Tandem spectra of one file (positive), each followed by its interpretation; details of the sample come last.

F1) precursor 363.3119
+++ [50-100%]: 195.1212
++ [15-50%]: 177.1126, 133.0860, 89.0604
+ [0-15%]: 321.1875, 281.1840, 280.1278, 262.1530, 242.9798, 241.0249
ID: Ion formula C20H43O5+; adduct and structure open. A better scan would help confirm this. Elutes at 103 s.

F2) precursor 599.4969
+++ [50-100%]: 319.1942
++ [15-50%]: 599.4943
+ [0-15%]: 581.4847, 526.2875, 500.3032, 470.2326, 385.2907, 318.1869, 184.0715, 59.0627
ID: Ranked ion formulas (unconfirmed): C41H63N2O+ 0.08. Elutes at 106 s.

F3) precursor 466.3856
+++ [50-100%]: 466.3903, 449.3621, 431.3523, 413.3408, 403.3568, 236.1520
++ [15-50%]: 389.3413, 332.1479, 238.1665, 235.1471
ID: Tentative composition C28H52NO4+. Elutes at 111 s.
Ranked candidates for C28H48O4 [M+NH4]+: 0.21 CC(C)CCCC(C)C1CCC2C(CC(=O)O)C(C3(C)CCC(O)CC3=O)CCC2(C)C1; 0.03 CC=CCC1C(CC)C=CC(CCCCCCCC(=O)O)C1CCCCCCCC(=O)O; 0.76 something else
Peak formulas, by exact mass: m/z 235.1471 C18H19+; m/z 389.3413 C26H45O2+; m/z 403.3568 C27H47O2+; m/z 413.3408 C28H45O2+; m/z 431.3523 C28H47O3+; m/z 449.3621 C28H49O4+; m/z 466.3903 precursor

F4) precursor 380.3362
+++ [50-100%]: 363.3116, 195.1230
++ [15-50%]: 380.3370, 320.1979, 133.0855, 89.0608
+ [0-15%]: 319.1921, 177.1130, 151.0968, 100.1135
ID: [M+NH4]+ of C20H42O5; probably 3,6,9,12-Tetraoxatetracosan-1-ol, CCCCCCCCCCCCOCCOCCOCCOCCO or a near isomer. Elutes at 108 s.
Ranked candidates for C20H42O5 [M+NH4]+: 0.78 3,6,9,12-Tetraoxatetracosan-1-ol, CCCCCCCCCCCCOCCOCCOCCOCCO; 0.04 2-[2-[2-[2-(3-methylundecoxy)ethoxy]ethoxy]ethoxy]ethanol, CCCCCCCCC(C)CCOCCOCCOCCOCCO; 0.18 something else
Peak formulas, by exact mass: m/z 151.0968 C6H15O4+; m/z 195.1230 C8H19O5+; m/z 363.3116 C20H43O5+; m/z 380.3370 precursor

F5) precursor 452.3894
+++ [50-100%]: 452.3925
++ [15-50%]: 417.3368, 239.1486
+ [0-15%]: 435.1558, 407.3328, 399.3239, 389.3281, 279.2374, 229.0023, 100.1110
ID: Precursor loses C2H7N to 407.3328. By mass alone: 100.1110 C6H14N+. Elutes at 105 s.

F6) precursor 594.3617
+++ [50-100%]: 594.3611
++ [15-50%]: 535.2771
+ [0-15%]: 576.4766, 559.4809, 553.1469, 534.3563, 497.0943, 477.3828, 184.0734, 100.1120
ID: By mass alone: 100.1120 C6H14N+. Elutes at 109 s.

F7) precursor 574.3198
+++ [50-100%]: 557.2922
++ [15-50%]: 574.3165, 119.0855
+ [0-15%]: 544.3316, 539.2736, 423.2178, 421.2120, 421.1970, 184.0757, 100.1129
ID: Precursor loses NH3 to 557.2922. By mass alone: 119.0855 C9H11+, 100.1129 C6H14N+. Elutes at 106 s.

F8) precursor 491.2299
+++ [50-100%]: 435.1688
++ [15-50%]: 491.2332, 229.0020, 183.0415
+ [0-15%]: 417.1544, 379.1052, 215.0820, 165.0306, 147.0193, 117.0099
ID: Tentative composition C23H41O7P2+. Elutes at 105 s.
Peak formulas, by exact mass: m/z 165.0306 C5H10O4P+; m/z 229.0020 C5H11O6P2+; m/z 379.1052 C15H25O7P2+; m/z 435.1688 C19H33O7P2+; m/z 491.2332 precursor

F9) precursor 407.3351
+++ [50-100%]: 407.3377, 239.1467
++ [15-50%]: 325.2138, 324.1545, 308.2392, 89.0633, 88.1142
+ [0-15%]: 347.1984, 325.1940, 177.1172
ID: Ion formula C22H47O6+; adduct and structure open. A better scan would help confirm this. Elutes at 105 s.

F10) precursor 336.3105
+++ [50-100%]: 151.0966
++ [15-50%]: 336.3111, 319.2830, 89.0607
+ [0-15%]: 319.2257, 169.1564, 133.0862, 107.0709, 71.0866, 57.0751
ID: [M+NH4]+ of C18H38O4; probably Triethylene Glycol Monododecyl Ether, CCCCCCCCCCCCOCCOCCOCCO or a near isomer. Elutes at 110 s.
Ranked candidates for C18H38O4 [M+NH4]+: 0.80 Triethylene Glycol Monododecyl Ether, CCCCCCCCCCCCOCCOCCOCCO; 0.03 2-[2-[2-(10-methylundecoxy)ethoxy]ethoxy]ethanol, CC(C)CCCCCCCCCOCCOCCOCCO; 0.17 something else
Peak formulas, by exact mass: m/z 151.0966 C6H15O4+; m/z 319.2830 C18H39O4+; m/z 336.3111 precursor

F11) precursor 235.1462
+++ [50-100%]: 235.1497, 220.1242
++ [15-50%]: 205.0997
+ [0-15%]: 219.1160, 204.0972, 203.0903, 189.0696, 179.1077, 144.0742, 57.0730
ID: Tentative composition C18H19+. Elutes at 112 s.
Peak formulas, by exact mass: m/z 205.0997 C16H13+; m/z 219.1160 C17H15+; m/z 235.1497 precursor

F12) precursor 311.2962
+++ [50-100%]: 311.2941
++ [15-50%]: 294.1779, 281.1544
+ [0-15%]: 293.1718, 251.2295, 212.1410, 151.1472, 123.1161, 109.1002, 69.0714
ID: Unassigned. Elutes at 102 s.

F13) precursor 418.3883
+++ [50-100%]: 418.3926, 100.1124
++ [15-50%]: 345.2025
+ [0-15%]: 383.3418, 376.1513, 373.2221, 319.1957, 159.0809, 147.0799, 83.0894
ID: By mass alone: 100.1124 C6H14N+. Ranked ion formulas (unconfirmed): C24H52NO4+ 0.21. Elutes at 113 s.

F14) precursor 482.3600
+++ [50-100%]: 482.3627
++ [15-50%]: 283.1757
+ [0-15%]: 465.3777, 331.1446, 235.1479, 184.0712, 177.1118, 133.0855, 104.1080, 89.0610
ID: Tentative composition C24H53NO6P+. Elutes at 113 s.

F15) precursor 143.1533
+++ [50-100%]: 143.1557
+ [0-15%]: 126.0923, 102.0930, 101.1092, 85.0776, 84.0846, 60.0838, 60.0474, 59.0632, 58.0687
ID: Tentative composition C8H19N2+. A better scan would help confirm this. Elutes at 115 s.

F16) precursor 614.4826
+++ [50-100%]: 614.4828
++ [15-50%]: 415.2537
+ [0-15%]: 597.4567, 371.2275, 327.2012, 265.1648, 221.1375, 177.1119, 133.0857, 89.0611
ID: C31H68NO10+; most likely C31H64O10 as [M+NH4]+. No structure assigned. Elutes at 106 s.
Ranked candidates for C31H64O10 [M+NH4]+: 0.05 CCCCCCCCCCCCCOCCOCCOCCOCCOCCOCCOCCOCCOCCO; 0.05 CCCCCCCC(CCCCC)OCCOCCOCCOCCOCCOCCOCCOCCOCCO; 0.03 CCCCCCCCCCCC(C)OCCOCCOCCOCCOCCOCCOCCOCCOCCO (in silico); 0.87 something else
Peak formulas, by exact mass: m/z 89.0611 C4H9O2+; m/z 133.0857 C6H13O3+; m/z 177.1119 C8H17O4+; m/z 221.1375 C10H21O5+; m/z 327.2012 C14H31O8+; m/z 371.2275 C16H35O9+; m/z 415.2537 C18H39O10+; m/z 597.4567 C31H65O10+; m/z 614.4828 precursor

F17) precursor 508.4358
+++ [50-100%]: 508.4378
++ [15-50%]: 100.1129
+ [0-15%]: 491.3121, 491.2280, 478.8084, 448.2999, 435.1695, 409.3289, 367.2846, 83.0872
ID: By mass alone: 100.1129 C6H14N+. Ranked ion formulas (unconfirmed): C31H58NO4+ 0.31. Elutes at 116 s.

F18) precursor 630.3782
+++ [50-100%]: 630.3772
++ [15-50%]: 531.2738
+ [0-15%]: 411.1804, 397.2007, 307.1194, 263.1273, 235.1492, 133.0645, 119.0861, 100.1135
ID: By mass alone: 119.0861 C9H11+, 100.1135 C6H14N+. Ranked ion formulas (unconfirmed): C32H57NO9P+ 0.25; C39H52NO6+ 0.11. Elutes at 117 s.

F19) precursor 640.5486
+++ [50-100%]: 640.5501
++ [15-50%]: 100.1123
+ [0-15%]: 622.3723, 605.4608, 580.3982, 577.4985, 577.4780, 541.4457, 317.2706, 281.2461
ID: By mass alone: 100.1123 C6H14N+. Elutes at 109 s.

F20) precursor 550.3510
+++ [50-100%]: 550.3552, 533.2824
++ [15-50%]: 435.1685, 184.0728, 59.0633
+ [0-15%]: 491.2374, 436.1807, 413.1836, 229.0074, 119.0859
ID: Ion formula C27H53NO8P+; adduct and structure open. A better scan would help confirm this. Elutes at 111 s.

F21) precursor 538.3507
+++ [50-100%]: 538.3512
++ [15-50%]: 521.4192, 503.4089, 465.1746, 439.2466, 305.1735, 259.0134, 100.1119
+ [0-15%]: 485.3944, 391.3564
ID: By mass alone: 100.1119 C6H14N+. Elutes at 103 s.

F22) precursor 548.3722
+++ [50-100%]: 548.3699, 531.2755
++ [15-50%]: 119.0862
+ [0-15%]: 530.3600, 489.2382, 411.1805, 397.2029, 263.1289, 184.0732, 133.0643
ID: Ion formula C28H55NO7P+; adduct and structure open. Elutes at 116 s.

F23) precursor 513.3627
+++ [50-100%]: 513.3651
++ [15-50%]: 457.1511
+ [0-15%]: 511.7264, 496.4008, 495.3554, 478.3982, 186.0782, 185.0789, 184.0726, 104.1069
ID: Tentative composition C24H54N2O7P+. This ion alone may not settle the call. Elutes at 116 s.

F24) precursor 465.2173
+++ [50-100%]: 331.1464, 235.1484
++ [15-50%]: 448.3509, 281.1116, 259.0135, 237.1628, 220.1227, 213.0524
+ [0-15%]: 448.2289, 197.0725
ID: Unassigned. Elutes at 113 s.

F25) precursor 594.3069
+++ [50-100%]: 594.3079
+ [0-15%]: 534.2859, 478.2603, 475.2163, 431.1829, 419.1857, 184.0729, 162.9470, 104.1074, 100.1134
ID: Precursor loses C2H4O2 to 534.2859. By mass alone: 104.1074 C5H14NO+, 100.1134 C6H14N+. Possible markers: 104.1074 (choline). Elutes at 99 s.

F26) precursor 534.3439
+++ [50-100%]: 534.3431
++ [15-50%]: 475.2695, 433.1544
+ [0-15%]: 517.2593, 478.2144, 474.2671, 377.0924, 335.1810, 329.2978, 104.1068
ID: Precursor loses C3H9N to 475.2695. By mass alone: 104.1068 C5H14NO+. Elutes at 116 s.

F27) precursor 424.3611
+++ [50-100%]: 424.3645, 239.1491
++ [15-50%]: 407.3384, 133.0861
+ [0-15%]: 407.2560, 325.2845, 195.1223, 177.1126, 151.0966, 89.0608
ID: Tentatively Laureth-5, CCCCCCCCCCCCOCCOCCOCCOCCOCCO or a related isomer (C22H46O6, [M+NH4]+). Likely class: Organooxygen compounds. A better scan would help confirm this. Elutes at 100 s.
Ranked candidates for C22H46O6 [M+NH4]+: 0.69 Laureth-5, CCCCCCCCCCCCOCCOCCOCCOCCOCCO; 0.03 CCCCCCCC(C)CCCOCCOCCOCCOCCOCCO; 0.03 CCCCCCCCCC(C)COCCOCCOCCOCCOCCO; 0.03 CCCCCCCCC(C)CCOCCOCCOCCOCCOCCO; 0.22 something else
Peak formulas, by exact mass: m/z 239.1491 C10H23O6+; m/z 407.3384 C22H47O6+; m/z 424.3645 precursor

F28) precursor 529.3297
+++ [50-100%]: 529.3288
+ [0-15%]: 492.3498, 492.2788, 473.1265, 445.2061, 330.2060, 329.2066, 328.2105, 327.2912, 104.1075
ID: By mass alone: 104.1075 C5H14NO+. Possible markers: 104.1075 (choline). Elutes at 116 s.

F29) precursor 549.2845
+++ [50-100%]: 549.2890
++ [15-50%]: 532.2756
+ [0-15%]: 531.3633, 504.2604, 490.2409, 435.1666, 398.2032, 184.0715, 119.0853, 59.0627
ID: Precursor loses CH3NO to 504.2604. By mass alone: 119.0853 C9H11+. Elutes at 114 s.

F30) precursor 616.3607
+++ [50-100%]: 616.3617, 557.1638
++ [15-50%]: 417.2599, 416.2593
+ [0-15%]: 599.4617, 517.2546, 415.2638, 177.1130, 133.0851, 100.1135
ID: Tentative composition C29H56NNaO9P+. This ion alone may not settle the call. Elutes at 109 s.
Peak formulas, by exact mass: m/z 100.1135 C6H14N+; m/z 133.0851 C6H13O3+; m/z 177.1130 C8H17O4+; m/z 517.2546 C23H43NaO9P+; m/z 616.3617 precursor

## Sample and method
Run type: pooled QC
Method: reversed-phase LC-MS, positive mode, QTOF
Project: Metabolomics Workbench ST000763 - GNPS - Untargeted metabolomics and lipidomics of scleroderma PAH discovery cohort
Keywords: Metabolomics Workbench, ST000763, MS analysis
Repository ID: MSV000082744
